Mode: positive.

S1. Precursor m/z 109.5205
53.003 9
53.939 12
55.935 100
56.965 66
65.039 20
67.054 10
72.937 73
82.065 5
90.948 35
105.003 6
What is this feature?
Reads as inorganic or metal-containing ion. RT 107 s.

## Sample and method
Sample origin: Homo sapiens
Mass spectrometer: Q Exactive
Material: plasma
Clinical group: first episode psychosis
Dataset: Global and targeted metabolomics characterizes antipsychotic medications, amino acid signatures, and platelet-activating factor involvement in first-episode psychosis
